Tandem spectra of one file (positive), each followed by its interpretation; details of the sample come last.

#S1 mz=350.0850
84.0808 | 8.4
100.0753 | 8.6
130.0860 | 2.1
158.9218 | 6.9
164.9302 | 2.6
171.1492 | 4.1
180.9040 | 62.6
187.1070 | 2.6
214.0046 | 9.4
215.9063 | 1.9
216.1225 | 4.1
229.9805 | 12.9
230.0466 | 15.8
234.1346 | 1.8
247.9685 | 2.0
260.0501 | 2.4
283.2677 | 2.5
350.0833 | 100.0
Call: Fragments with one fitting formula: 100.0753 C5H10NO+, 84.0808 C5H10N+. No confident formula. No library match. Retention 0.3 min.

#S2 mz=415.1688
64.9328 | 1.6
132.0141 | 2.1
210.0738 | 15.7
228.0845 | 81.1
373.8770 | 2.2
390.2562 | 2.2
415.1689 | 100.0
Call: C16H28N2NaO9+; most likely C16H28N2O9 as [M+Na]+. No structure assigned. Class: Organooxygen compounds. This scan alone may not settle the call. Confidence 0.92. Retention 0.4 min.
Peaks:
- 210.0738: C8H13NNaO4+
- 228.0845: C8H15NNaO5+
- 415.1689: C16H28N2NaO9+ (precursor)
Possible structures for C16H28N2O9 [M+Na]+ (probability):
- alpha-FucpNAc-(1->3)-FucpNAc, CC(=O)NC1C(OC2C(O)C(C)OC(O)C2NC(C)=O)OC(C)C(O)C1O: 21%
- CC(=O)NC1C(C)OC(OC2C(O)C(O)OC(C)C2NC(C)=O)C(O)C1O: 6%
- CC(=O)NC1CC(O)C(CO)OC1OC1C(CO)OCC(NC(C)=O)C1O: 3%
- something else: 70%

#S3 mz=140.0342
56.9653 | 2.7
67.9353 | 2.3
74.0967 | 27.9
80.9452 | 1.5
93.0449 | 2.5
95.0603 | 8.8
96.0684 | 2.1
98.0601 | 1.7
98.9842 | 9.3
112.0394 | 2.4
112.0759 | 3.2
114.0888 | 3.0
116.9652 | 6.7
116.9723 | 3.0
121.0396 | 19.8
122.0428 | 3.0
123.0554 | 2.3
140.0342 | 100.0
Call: Ion formula probably C6H6NO3+. Retention 0.4 min.

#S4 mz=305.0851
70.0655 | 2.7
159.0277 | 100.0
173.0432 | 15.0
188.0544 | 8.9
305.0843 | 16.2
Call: Losses from the precursor: C5H8O4 to 173.0432, C6H10O4 to 159.0277. No confident formula. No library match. Retention 0.5 min.

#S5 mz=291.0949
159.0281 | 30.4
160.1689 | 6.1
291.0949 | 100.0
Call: C12H16N2NaO5+; most likely C12H16N2O5 as [M+Na]+. No structure assigned. Another ion of the same compound would help confirm this. Confidence 0.75. Retention 0.6 min.
Peaks:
- 159.0281: C6H7O5+
- 291.0949: C12H16N2NaO5+ (precursor)

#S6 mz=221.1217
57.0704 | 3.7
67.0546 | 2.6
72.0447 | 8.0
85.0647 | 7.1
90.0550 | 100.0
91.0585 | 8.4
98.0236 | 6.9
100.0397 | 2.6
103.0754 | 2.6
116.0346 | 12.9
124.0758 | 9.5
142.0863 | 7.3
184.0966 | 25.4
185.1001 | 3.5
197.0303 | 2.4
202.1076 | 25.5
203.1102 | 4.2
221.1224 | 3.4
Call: [M+H]+ of C9H17NO5, probably pantothenic acid, CC(C)(CO)C(O)C(=O)NCCC(=O)O. What was isolated is the M+1 isotope of that ion. Confidence 0.81. Retention 0.6 min.

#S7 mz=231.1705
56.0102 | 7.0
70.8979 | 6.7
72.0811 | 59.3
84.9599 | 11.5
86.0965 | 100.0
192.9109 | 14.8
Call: C11H23N2O3+; most likely C11H22N2O3 as [M+H]+. No structure assigned. Class: Carboxylic acids and derivatives. Confidence 0.97. Retention 0.9 min.
Peaks:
- 72.0811: C4H10N+
- 86.0965: C5H12N+
Possible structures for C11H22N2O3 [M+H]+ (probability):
- Valylleucine, CC(C)CC(NC(=O)C(N)C(C)C)C(=O)O: 18%
- ValylIsoleucine, CCC(C)C(NC(=O)C(N)C(C)C)C(=O)O: 8%
- something else: 74%

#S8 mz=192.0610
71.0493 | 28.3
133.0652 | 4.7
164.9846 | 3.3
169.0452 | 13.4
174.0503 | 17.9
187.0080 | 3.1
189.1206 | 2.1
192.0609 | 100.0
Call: Losses from the precursor: H2O to 174.0503. No confident formula. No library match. Retention 1.1 min.

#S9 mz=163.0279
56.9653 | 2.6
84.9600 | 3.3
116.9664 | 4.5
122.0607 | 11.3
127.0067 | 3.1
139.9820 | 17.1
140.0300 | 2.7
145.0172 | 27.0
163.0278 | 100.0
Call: Reads as inorganic or metal-containing ion. This scan alone may not settle the call. Confidence 0.78. Retention 1.1 min.

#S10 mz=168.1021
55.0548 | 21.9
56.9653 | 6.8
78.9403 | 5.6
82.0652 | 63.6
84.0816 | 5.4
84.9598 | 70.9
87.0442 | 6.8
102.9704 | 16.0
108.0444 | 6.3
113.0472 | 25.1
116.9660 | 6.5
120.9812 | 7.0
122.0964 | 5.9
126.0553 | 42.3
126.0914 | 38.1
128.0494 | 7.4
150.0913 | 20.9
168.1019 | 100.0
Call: Composition C9H14NO2+; not identified further. Confidence 0.99. Retention 2.7 min.
Peaks:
- 55.0548: C4H7+
- 82.0652: C5H8N+ loss of C4H6O2
- 84.0816: C5H10N+ loss of C4H4O2
- 87.0442: C4H7O2+ loss of C5H7N
- 108.0444: C6H6NO+ loss of C3H8O
- 122.0964: C8H12N+ loss of CH2O2
- 126.0553: C6H8NO2+ loss of C3H6
- 126.0914: C7H12NO+ loss of C2H2O
- 150.0913: C9H12NO+ loss of H2O
- 168.1019: C9H14NO2+ (precursor)

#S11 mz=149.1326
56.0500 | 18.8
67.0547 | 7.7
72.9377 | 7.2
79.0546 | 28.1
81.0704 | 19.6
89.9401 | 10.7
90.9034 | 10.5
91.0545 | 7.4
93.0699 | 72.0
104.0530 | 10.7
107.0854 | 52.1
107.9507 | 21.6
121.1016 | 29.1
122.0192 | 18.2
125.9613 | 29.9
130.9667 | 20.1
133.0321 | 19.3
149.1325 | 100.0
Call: C11H17+; most likely C11H18O as [M+H-H2O]+. No structure assigned. This scan alone may not settle the call. Confidence 0.77. Retention 2.7 min.
Peaks:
- 67.0547: C5H7+ loss of C6H10
- 79.0546: C6H7+ loss of C5H10
- 81.0704: C6H9+ loss of C5H8
- 91.0545: C7H7+ loss of C4H10
- 93.0699: C7H9+ loss of C4H8
- 107.0854: C8H11+ loss of C3H6
- 121.1016: C9H13+ loss of C2H4
- 149.1325: C11H17+ (precursor)

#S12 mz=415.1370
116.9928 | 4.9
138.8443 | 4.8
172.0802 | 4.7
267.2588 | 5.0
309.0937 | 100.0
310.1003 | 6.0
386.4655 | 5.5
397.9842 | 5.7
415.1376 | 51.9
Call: Ion formula probably C20H24NaO8+. This scan alone may not settle the call. Confidence 0.86. Retention 3.6 min.
Peaks:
- 309.0937: C13H18NaO7+
- 415.1376: C20H24NaO8+ (precursor)

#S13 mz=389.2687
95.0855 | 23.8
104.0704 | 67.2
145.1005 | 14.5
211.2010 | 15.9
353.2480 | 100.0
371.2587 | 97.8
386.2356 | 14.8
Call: Composition C24H37O4+; not identified further. This scan alone may not settle the call. Confidence 0.94. Retention 3.7 min.
Peaks:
- 95.0855: C7H11+
- 145.1005: C11H13+
- 353.2480: C24H33O2+ loss of 2 H2O
- 371.2587: C24H35O3+ loss of H2O
Possible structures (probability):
- CC12CCC(O)CC1CCC1C2CCC2(C)C(C3=COC(=O)CC3)CCC12O as [M+H]+: 7%
- 3beta,7alpha,12alpha-Trihydroxychol-5-en-24-oic Acid, CC(CCC(=O)O)C1CCC2C3C(O)C=C4CC(O)CCC4(C)C3CC(O)C12C as [M+H-H2O]+: 4%
- 3-alpha-7-beta-12-keto, CC(CCC(=O)O)C1CCC2C3C(O)CC4CC(O)CCC4(C)C3CC(=O)C12C as [M+H-H2O]+: 3%
- CC12CCC3C(CCC4(C)C(C5=CC(=O)OC5)CCC34O)C1(C)CCC(O)C2 as [M+H]+: 3%
- something else: 83%

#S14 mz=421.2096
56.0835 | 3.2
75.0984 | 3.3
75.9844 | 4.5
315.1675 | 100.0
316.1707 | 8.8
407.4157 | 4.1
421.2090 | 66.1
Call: C23H30N2NaO4+; most likely C23H30N2O4 as [M+Na]+. No structure assigned. Confidence 0.70. Retention 4.6 min.
Peaks:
- 315.1675: C16H24N2NaO3+
- 421.2090: C23H30N2NaO4+ (precursor)

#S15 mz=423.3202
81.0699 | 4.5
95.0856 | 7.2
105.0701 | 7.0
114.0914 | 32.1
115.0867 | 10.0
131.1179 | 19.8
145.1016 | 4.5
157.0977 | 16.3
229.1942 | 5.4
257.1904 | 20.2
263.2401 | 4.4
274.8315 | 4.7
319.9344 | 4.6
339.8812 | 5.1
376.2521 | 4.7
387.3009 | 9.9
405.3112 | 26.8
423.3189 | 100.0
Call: Fragments with one fitting formula: 157.0977 C7H13N2O2+, 145.1016 C11H13+, 131.1179 C6H15N2O+, 115.0867 C5H11N2O+, 114.0914 C6H12NO+, 105.0701 C8H9+, 95.0856 C7H11+, 81.0699 C6H9+. No confident formula. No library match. Retention 4.8 min.

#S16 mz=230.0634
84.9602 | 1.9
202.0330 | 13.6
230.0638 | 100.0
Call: Ion formula probably C13H12NOS+. Confidence 0.61. Retention 5.2 min.
Peaks:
- 202.0330: C11H8NOS+ loss of C2H4
- 230.0638: C13H12NOS+ (precursor)
Possible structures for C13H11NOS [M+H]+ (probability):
- CCN1C(=O)c2cccc3c(S)ccc1c23 (in silico): 13%
- something else: 87%

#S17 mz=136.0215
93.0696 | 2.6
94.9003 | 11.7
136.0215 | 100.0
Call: Reads as inorganic or metal-containing ion. This scan alone may not settle the call. Confidence 0.78. Retention 8.2 min.

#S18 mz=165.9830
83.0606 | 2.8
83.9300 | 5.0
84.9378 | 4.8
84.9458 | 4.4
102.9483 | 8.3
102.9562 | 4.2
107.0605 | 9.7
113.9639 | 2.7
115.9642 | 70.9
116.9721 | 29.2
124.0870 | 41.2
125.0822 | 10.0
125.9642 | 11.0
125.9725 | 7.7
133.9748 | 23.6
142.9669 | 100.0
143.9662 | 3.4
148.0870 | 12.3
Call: Reads as inorganic or metal-containing ion. Confidence 0.80. Retention 8.7 min.

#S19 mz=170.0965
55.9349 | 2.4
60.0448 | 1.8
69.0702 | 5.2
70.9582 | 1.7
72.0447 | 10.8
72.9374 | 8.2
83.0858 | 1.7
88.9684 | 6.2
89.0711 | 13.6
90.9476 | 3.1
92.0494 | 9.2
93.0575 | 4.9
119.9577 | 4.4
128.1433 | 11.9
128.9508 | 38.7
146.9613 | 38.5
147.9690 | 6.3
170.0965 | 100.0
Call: Composition C12H12N+; not identified further. Much of the strong signal is not assigned to this ion. Retention 9.0 min.

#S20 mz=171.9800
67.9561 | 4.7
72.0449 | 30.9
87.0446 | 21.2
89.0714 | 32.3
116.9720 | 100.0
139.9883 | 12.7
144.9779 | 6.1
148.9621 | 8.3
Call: No confident formula. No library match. Retention 9.7 min.

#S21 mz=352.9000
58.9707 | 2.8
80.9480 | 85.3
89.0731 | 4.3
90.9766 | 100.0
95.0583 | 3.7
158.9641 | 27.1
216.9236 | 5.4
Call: Reads as inorganic or metal-containing ion. Confidence 0.80. Retention 11.7 min.

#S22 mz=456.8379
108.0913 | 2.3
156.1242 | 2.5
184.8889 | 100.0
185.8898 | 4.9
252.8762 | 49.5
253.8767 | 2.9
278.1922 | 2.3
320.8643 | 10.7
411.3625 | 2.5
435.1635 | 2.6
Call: Reads as inorganic or metal-containing ion. Confidence 0.80. Retention 11.8 min.

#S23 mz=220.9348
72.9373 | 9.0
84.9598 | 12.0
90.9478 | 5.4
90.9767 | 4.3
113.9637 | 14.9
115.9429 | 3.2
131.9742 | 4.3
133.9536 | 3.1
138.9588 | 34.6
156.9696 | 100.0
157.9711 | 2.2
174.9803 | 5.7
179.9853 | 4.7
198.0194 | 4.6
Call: Reads as inorganic or metal-containing ion. Confidence 0.80. Retention 12.0 min.

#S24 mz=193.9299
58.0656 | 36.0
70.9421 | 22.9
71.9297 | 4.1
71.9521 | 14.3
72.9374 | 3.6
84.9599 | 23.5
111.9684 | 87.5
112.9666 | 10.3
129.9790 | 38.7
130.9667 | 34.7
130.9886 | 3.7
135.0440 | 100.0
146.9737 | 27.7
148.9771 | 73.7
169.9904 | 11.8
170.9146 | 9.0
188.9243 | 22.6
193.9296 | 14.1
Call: Reads as inorganic or metal-containing ion. This scan alone may not settle the call. Confidence 0.78. Retention 12.1 min.

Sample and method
Organism: Rattus
Instrument: Q Exactive
Preparation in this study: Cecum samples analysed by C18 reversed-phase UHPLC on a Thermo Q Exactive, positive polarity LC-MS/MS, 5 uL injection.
Material: cecum
Method: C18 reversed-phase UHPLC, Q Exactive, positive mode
Data set: SEED - Rat Cecum
Repository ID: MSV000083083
